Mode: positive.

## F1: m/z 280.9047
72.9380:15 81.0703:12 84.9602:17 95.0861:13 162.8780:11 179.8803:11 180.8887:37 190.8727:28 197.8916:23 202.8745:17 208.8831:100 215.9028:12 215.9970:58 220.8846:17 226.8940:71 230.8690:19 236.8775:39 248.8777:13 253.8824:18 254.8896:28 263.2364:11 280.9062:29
Reads as inorganic or metal-containing ion. Confidence 0.80. The spectrum may be mixed. Retention time: 1.2 min. Collision energy 40.

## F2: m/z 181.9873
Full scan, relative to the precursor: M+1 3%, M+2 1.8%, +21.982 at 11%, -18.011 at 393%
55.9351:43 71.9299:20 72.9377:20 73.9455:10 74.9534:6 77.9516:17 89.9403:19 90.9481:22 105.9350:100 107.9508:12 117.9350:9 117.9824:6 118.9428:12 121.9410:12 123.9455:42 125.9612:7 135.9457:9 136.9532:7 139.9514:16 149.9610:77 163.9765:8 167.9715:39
Reads as inorganic or metal-containing ion. Confidence 0.80. Retention time: 1.1 min. Collision energy 40.

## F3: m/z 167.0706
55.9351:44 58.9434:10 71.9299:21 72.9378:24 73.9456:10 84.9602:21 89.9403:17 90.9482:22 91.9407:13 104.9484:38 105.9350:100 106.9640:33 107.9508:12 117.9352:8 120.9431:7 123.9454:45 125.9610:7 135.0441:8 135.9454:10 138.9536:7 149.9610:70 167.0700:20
Reads as inorganic or metal-containing ion. Confidence 0.80. The spectrum may be mixed. Retention time: 1.1 min. Collision energy 40.

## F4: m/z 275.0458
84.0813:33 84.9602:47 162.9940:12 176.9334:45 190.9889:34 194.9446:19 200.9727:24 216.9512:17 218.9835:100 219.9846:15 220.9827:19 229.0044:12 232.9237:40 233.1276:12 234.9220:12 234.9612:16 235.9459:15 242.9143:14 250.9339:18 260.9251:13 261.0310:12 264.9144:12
Reads as inorganic or metal-containing ion. Confidence 0.80. The spectrum may be mixed. Retention time: 1.2 min. Collision energy 40.

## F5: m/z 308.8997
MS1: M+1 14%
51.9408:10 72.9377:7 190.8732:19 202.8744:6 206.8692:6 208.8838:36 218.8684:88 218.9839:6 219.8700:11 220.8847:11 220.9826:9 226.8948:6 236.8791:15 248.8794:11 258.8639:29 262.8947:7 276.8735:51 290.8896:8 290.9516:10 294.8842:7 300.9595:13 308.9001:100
Reads as inorganic or metal-containing ion. Confidence 0.80. Retention time: 1.2 min. Collision energy 40.

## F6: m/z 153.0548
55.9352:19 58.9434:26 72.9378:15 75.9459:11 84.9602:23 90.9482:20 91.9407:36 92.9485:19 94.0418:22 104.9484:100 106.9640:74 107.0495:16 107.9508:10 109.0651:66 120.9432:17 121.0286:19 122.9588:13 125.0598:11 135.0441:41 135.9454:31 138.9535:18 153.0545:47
Ion C8H9O3+, likely [M+H]+ of C8H8O3; structure open. Much of the strong signal is not assigned to this ion. The spectrum may be mixed. Retention time: 1.1 min. Collision energy 40.

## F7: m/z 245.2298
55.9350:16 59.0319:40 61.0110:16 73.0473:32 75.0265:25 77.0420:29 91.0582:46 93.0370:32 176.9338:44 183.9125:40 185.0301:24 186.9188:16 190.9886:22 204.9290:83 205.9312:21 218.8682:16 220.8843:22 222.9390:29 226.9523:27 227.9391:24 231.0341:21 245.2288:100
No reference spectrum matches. No formula scored well. The spectrum may be mixed. Retention time: 1.2 min. Collision energy 40.

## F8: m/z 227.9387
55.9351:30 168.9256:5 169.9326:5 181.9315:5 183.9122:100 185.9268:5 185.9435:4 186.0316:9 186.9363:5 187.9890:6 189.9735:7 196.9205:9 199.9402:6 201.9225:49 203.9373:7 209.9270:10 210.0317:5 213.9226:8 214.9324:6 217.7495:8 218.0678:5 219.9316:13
Reads as inorganic or metal-containing ion. Confidence 0.80. Retention time: 1.1 min. Collision energy 40.

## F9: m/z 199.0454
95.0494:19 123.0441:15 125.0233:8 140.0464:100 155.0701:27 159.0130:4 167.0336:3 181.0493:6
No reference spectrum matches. Tentative formulas, best first: C6H7N4O4+ (55% of fragment height). The spectrum may be mixed. Retention time: 1.1 min. Collision energy 40.

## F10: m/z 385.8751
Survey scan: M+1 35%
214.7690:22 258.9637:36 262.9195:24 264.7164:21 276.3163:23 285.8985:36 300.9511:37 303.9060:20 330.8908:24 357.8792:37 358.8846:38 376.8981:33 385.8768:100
Reads as inorganic or metal-containing ion. Confidence 0.65. Retention time: 1.2 min. Collision energy 40.

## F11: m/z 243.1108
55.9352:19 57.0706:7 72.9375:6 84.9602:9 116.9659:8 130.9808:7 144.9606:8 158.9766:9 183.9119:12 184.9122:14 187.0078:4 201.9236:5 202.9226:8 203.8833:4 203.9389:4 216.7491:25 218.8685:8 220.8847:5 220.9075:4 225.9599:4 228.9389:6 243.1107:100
Composition C12H16N2NaO2+; not identified further. This ion alone may not settle the call. The spectrum may be mixed. Retention time: 1.1 min. Collision energy 40.

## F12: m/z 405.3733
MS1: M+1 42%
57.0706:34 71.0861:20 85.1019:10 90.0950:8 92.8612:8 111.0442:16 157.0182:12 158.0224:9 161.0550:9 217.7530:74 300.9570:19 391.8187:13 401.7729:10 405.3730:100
Ion formula probably C27H49O2+. A better scan would help confirm this. Retention time: 1.1 min. Collision energy 40.

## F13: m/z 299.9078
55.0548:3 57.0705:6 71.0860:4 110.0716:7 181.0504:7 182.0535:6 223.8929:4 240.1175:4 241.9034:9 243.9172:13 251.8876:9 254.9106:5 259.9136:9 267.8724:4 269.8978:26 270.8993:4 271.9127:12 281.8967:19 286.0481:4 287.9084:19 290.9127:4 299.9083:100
Reads as inorganic or metal-containing ion. Confidence 0.80. The spectrum may be mixed. Retention time: 1.2 min. Collision energy 40.

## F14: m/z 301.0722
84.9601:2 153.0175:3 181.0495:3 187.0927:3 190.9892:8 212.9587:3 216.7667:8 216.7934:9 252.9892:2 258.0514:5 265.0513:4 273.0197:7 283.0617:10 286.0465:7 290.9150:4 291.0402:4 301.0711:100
Ion formula probably C16H13O6+. A better scan would help confirm this. The spectrum may be mixed. Retention time: 1.2 min. Collision energy 40.

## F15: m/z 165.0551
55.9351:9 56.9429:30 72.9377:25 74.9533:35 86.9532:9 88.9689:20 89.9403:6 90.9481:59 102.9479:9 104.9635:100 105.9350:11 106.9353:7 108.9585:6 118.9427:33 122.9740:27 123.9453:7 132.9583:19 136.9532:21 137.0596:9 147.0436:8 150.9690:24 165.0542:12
Reads as inorganic or metal-containing ion. Confidence 0.80. The spectrum may be mixed. Retention time: 1.1 min. Collision energy 40.

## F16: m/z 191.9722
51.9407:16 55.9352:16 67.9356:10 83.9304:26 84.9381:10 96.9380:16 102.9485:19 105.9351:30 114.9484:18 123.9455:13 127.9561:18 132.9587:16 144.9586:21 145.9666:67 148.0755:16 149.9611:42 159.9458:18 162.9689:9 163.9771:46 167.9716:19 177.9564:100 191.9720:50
Reads as inorganic or metal-containing ion. Confidence 0.80. The spectrum may be mixed. Retention time: 1.1 min. Collision energy 40.

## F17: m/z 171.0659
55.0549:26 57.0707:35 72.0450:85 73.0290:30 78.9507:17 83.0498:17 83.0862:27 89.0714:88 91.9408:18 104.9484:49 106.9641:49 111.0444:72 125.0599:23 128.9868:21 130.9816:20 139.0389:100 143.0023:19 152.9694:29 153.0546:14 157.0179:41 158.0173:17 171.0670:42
Ion formula probably C8H11O4+. This ion alone may not settle the call. The spectrum may be mixed. Retention time: 1.1 min. Collision energy 40.

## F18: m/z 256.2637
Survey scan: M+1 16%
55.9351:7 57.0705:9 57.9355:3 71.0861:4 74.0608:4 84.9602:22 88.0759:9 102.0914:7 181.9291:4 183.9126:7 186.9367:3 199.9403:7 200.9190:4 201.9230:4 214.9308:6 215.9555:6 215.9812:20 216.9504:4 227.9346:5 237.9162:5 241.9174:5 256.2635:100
Ion formula probably C16H34NO+. Retention time: 1.2 min. Collision energy 40.

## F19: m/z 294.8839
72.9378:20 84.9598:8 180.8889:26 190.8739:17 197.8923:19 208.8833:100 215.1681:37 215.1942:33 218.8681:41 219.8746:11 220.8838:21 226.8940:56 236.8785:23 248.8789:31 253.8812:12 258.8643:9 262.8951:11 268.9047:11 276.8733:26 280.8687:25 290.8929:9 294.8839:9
Reads as inorganic or metal-containing ion. Confidence 0.80. The spectrum may be mixed. Retention time: 1.2 min. Collision energy 40.

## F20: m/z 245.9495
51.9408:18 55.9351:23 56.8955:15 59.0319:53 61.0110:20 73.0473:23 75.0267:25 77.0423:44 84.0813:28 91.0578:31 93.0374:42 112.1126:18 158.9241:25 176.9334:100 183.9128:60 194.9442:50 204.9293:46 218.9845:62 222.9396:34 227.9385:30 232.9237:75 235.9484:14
Reads as inorganic or metal-containing ion. Confidence 0.65. The spectrum may be mixed. Retention time: 1.2 min. Collision energy 40.

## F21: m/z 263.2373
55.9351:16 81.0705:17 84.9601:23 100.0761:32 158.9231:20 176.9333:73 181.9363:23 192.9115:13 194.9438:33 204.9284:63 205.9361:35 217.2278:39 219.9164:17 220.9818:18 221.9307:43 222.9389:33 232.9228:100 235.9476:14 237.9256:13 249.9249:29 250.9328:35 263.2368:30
Reads as inorganic or metal-containing ion. Confidence 0.80. The spectrum may be mixed. Retention time: 1.2 min. Collision energy 40.

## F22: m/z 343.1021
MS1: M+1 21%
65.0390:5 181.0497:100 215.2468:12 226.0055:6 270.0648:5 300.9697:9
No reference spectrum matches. Tentative formulas, best first: C15H19O9+ (53% of fragment height). If C15H19O9+: fragment formulas: 181.0497 C9H9O4+, 65.0390 C5H5+. Mass differences fit C6H10O5 to 181.0497. Retention time: 1.1 min. Collision energy 40.

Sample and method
Organism: Triticum aestivum
Acquired on: Thermo Q Exactive HF-X Orbitrap
Extract: 80% methanol
Method: positive polarity, C18
Strain: Zhengmai 7698
Material: grain
Sample: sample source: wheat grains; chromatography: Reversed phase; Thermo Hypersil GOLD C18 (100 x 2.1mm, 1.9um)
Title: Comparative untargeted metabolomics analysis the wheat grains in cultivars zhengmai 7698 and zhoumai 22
